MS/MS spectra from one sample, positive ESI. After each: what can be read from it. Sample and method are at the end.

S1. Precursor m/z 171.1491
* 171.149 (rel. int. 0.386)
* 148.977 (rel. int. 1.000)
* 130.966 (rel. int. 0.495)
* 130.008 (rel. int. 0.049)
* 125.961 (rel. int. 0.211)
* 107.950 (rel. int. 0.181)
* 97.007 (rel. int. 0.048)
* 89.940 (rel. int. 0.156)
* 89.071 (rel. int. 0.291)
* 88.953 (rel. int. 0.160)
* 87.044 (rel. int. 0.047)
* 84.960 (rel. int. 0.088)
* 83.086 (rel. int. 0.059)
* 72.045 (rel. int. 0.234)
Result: Best ion formula, uncertain: C9H19N2O+. Much of the strong signal is not assigned to this ion. Elutes at 43 s.

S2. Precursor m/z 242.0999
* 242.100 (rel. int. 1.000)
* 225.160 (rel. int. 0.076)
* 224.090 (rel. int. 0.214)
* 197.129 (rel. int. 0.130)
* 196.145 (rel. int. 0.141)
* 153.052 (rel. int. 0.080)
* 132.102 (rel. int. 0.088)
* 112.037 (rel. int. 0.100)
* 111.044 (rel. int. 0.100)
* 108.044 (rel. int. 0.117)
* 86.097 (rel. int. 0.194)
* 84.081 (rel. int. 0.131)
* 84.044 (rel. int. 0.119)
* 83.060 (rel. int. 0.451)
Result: Ion formula C9H17NNaO5+; adduct and structure open. Elutes at 34 s.

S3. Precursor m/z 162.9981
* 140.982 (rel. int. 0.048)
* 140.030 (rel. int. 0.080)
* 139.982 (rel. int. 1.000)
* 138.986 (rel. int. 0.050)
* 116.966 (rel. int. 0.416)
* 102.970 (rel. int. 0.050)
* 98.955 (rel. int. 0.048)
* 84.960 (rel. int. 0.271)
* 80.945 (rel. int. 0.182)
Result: Reads as inorganic or metal-containing ion. A better scan would help confirm this. (p = 0.78). Elutes at 35 s.

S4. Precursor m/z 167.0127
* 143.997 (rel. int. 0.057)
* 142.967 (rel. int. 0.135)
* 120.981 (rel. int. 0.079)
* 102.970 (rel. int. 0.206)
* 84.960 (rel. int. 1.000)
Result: Reads as calcium adduct ion (CaC5H7N2O2+). (p = 0.86). Elutes at 6 s.

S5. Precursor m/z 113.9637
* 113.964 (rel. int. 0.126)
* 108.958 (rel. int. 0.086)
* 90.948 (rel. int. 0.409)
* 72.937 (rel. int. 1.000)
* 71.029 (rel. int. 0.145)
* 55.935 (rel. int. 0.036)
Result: Reads as iron adduct ion (FeC2H4NO+). (p = 0.97). Elutes at 37 s.

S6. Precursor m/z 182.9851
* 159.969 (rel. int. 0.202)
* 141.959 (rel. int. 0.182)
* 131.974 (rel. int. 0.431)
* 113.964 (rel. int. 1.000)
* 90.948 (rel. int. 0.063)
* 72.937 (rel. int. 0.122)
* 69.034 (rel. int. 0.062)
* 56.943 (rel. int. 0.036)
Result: Reads as inorganic or metal-containing ion. (p = 0.80). Elutes at 37 s.

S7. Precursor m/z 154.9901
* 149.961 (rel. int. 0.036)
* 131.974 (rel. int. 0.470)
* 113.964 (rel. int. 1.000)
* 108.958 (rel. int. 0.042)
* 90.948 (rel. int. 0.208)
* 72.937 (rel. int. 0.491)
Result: Reads as inorganic or metal-containing ion. (p = 0.80). Elutes at 8 s.

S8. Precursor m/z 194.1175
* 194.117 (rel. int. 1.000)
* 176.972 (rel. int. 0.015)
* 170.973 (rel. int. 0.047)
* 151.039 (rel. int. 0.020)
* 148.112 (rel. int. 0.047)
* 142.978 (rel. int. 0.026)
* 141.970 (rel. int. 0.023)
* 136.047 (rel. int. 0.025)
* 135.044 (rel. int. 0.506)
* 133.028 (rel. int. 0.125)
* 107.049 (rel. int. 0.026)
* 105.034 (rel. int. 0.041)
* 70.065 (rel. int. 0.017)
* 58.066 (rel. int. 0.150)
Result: Tentatively (4-carboxyphenyl)methyl-trimethylazanium, C[N+](C)(C)Cc1ccc(C(=O)O)cc1 (C11H16NO2, [M]+). (p = 0.53). Elutes at 38 s.
Possible structures for C11H16NO2 [M]+ (probability): (4-carboxyphenyl)methyl-trimethylazanium, C[N+](C)(C)Cc1ccc(C(=O)O)cc1 (0.53); (3-carboxyphenyl)methyl-trimethylazanium, C[N+](C)(C)Cc1cccc(C(=O)O)c1 (0.06); none of these (0.41)
Assigned peaks: 194.117 C11H16NO2+ (precursor); 148.112 C10H14N+ (loss of CH2O2); 135.044 C8H7O2+ (loss of C3H9N); 107.049 C7H7O+ (loss of C4H9NO); 105.034 C7H5O+ (loss of C4H11NO); 58.066 C3H8N+

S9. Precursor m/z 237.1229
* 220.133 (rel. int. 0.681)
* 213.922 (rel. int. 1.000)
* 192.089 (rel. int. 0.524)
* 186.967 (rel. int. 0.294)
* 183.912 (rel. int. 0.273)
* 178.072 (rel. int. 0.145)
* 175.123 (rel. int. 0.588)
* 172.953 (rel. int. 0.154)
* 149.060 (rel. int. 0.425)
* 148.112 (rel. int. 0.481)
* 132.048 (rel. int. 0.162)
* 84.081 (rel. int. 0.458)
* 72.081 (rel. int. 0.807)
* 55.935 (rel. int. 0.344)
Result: Best ion formula, uncertain: C12H17N2O3+. (p = 0.68). Elutes at 42 s.
Possible structures for C12H13NO3 [M+NH4]+ (probability): Aniracetam, COc1ccc(C(=O)N2CCCC2=O)cc1 (0.10); none of these (0.90)
Assigned peaks: 192.089 C10H12N2O2+•; 175.123 C11H15N2+ (loss of CH2O3); 149.060 C9H9O2+ (loss of C3H8N2O); 148.112 C10H14N+ (loss of C2H3NO3); 84.081 C5H10N+; 72.081 C4H10N+

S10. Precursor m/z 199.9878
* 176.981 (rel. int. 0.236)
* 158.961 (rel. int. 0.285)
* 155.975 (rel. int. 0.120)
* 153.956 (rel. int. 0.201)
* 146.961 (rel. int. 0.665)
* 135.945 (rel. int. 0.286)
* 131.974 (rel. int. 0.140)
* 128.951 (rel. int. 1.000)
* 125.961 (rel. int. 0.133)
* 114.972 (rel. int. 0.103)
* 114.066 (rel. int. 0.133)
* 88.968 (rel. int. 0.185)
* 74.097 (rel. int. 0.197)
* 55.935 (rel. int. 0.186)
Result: Reads as inorganic or metal-containing ion. (p = 0.80). Elutes at 46 s.

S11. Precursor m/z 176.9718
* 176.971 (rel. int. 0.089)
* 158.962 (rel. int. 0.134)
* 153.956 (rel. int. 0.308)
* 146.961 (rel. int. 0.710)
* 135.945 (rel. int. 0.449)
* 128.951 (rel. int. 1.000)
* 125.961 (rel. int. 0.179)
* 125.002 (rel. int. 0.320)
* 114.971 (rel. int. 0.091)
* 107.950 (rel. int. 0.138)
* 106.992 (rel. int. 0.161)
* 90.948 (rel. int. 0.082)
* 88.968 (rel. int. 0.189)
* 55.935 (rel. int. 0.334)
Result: Reads as inorganic or metal-containing ion. (p = 0.80). Elutes at 43 s.

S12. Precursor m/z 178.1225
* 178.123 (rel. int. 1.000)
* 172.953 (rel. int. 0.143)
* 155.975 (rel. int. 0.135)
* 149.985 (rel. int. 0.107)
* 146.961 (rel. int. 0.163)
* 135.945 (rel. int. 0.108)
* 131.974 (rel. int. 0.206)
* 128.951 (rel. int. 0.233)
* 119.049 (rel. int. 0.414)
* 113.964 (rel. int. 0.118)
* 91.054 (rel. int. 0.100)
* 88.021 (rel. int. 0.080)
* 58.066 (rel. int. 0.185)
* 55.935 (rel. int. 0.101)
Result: Likely formula C11H16NO ([M]+, ion C11H16NO+). Elutes at 43 s.

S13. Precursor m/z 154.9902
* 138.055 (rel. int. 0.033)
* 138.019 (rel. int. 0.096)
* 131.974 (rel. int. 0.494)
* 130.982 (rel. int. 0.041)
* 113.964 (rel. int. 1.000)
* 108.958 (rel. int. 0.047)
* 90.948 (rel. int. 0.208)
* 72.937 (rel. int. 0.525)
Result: Reads as inorganic or metal-containing ion. (p = 0.80). Elutes at 38 s.

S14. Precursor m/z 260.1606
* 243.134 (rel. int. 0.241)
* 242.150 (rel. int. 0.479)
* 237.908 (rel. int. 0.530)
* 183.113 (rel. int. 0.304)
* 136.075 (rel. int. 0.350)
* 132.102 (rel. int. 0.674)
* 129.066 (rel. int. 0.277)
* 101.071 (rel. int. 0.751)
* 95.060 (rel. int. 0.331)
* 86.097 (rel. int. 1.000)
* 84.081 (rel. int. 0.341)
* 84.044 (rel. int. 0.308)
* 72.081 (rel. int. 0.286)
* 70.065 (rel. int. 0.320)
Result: Likely formula C11H21N3O4 ([M+H]+, ion C11H22N3O4+). A better scan would help confirm this. (p = 0.91). Elutes at 41 s.
Possible structures for C11H21N3O4 [M+H]+ (probability): Ala-Gly-Leu, CC(C)CC(NC(=O)CNC(=O)C(C)N)C(=O)O (0.07); Ala-Gly-Ile, CCC(C)C(NC(=O)CNC(=O)C(C)N)C(=O)O (0.04); none of these (0.89)
Assigned peaks: 243.134 C11H19N2O4+ (loss of NH3); 242.150 C11H20N3O3+ (loss of H2O); 183.113 C9H15N2O2+ (loss of C2H7NO2); 136.075 C8H10NO+; 132.102 C6H14NO2+; 129.066 C5H9N2O2+; 101.071 C4H9N2O+; 95.060 C5H7N2+; 86.097 C5H12N+; 84.081 C5H10N+; 84.044 C4H6NO+; 72.081 C4H10N+; 70.065 C4H8N+

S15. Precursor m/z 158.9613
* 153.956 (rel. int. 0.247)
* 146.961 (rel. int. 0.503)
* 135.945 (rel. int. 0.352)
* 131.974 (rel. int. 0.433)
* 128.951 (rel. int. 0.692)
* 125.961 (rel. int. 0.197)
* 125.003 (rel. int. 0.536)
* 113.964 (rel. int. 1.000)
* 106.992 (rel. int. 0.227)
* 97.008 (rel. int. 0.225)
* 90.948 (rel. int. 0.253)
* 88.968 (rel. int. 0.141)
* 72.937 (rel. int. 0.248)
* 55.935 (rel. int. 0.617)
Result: Reads as inorganic or metal-containing ion. (p = 0.80). Elutes at 44 s.

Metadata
Organism: Mus musculus
Mass spectrometer: Q Exactive
Preparation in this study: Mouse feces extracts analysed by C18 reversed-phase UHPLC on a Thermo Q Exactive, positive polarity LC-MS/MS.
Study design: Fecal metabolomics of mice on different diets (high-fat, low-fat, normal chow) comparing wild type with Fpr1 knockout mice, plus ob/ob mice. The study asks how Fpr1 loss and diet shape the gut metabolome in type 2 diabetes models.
This injection: medium: normal chow diet; material: feces; genotype: ob/ob leptin-deficient
Data set: SEED - Fpr1
Accession: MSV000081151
